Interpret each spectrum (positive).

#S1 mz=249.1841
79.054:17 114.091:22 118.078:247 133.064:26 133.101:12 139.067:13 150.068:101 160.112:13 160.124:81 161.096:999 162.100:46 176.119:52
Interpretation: Unassigned. RT = 6.6 min

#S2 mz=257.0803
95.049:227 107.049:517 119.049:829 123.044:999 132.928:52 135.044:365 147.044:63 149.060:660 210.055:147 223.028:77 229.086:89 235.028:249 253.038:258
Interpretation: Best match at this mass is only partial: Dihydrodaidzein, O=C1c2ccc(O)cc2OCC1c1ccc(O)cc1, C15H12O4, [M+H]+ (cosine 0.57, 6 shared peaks). RT = 6.7 min

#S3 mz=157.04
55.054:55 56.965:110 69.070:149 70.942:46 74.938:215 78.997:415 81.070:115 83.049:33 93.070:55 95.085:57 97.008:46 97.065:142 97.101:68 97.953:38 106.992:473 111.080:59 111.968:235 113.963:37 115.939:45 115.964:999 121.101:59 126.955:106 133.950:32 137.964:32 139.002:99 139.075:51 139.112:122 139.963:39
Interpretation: By mass alone: 93.070 C7H9+, 81.070 C6H9+, 69.070 C5H9+, 55.054 C4H7+. RT = 6.4 min

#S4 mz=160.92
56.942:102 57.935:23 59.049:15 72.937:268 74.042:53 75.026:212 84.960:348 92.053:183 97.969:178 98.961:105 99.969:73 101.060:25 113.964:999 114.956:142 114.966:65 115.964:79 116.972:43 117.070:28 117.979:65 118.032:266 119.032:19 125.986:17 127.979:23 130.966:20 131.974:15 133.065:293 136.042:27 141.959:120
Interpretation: Likely inorganic or metal-containing ion. RT = 6.4 min

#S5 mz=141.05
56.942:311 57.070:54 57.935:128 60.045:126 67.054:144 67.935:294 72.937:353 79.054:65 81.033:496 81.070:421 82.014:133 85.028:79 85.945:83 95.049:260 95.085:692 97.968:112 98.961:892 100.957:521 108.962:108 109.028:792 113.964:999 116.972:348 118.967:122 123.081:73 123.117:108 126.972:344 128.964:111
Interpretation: By mass alone: 67.054 C5H7+. RT = 6.4 min

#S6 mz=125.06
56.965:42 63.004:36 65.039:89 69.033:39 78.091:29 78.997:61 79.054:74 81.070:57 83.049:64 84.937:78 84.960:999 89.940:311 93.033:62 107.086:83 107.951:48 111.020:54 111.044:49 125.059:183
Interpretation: By mass alone: 81.070 C6H9+, 79.054 C6H7+, 65.039 C5H5+. RT = 6.6 min

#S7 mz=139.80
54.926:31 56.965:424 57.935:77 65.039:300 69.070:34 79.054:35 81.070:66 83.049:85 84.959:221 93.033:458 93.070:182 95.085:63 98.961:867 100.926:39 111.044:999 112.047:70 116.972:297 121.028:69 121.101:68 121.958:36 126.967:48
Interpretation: Not annotated. RT = 6.3 min

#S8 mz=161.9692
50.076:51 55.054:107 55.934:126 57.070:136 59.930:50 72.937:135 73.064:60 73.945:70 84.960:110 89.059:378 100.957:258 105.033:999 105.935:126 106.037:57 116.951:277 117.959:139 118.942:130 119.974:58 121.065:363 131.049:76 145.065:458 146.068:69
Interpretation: No annotation. RT = 6.4 min

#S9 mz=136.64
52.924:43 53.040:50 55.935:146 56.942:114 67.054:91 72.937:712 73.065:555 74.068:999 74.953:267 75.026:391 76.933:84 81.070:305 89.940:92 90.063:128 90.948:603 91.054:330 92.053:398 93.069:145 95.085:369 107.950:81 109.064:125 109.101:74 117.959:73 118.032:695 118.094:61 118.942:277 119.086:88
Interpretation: Unassigned. RT = 6.8 min

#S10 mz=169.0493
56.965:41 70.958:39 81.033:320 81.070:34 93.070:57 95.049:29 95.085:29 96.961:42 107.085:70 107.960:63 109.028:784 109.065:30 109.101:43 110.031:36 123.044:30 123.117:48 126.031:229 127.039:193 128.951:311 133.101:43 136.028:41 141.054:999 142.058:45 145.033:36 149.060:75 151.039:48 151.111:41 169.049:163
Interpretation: By mass alone: 93.070 C7H9+. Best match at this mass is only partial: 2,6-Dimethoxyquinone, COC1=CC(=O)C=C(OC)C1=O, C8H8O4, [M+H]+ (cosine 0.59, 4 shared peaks). RT = 6.7 min

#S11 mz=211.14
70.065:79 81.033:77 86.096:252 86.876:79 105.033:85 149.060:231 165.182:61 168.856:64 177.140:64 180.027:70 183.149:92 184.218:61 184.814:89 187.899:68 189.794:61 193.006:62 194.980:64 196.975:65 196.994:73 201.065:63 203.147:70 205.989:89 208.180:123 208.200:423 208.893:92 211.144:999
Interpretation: By mass alone: 86.096 C5H12N+, 70.065 C4H8N+. RT = 6.8 min

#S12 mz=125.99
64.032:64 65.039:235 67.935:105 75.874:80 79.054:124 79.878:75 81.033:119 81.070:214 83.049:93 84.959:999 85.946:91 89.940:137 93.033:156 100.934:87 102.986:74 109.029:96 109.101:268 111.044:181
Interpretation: Likely inorganic or metal-containing ion. A better scan would help confirm this. RT = 6.8 min

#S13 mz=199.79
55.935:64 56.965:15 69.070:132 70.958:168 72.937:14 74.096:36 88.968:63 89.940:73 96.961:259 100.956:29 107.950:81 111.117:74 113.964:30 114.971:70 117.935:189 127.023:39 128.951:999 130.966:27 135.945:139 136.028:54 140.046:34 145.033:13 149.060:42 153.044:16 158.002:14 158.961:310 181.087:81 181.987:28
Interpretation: No annotation. RT = 6.6 min

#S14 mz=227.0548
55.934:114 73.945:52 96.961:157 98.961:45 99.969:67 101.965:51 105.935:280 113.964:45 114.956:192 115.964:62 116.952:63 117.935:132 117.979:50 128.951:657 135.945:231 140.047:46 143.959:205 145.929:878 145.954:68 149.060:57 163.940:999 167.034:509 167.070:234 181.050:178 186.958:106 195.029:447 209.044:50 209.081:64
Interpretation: Unknown. RT = 6.9 min

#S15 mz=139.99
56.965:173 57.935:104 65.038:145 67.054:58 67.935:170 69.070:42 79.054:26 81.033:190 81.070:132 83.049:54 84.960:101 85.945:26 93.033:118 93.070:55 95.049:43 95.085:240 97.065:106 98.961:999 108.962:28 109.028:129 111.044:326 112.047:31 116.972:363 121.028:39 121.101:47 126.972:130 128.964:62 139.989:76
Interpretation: Unassigned. RT = 6.8 min

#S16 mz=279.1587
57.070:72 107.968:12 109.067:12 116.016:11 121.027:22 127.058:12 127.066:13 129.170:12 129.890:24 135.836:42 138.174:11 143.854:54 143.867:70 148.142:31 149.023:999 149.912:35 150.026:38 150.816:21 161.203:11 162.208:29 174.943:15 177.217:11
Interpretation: By mass alone: 57.070 C4H9+. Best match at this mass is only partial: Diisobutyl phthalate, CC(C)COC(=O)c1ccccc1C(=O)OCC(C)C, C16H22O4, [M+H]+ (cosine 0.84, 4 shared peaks). RT = 6.3 min

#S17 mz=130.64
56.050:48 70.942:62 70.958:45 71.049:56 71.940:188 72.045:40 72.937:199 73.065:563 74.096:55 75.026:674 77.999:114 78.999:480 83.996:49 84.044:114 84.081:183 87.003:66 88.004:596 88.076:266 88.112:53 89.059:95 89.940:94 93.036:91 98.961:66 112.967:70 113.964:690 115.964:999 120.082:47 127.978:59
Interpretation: No confident match or formula. RT = 6.3 min

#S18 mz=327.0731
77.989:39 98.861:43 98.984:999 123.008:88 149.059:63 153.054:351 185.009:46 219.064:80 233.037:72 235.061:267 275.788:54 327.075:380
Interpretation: No confident match or formula. RT = 6.7 min

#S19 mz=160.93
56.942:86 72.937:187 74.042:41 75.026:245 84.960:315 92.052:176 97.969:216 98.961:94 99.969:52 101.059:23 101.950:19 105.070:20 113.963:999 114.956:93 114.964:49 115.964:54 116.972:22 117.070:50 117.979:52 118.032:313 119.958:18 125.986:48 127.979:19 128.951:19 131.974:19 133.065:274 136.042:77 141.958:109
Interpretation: Likely inorganic or metal-containing ion. RT = 6.5 min

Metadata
Organisms in the study include: Bacteria, Fungi
Mass spectrometer: Q Exactive Plus
Extract: 50% methanol soak
Method: reverse phase LC-MS/MS, Q Exactive Plus
Material: wood shavings extract
Dataset: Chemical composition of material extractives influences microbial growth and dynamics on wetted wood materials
Keywords: metabolomics, built environment, wood
Repository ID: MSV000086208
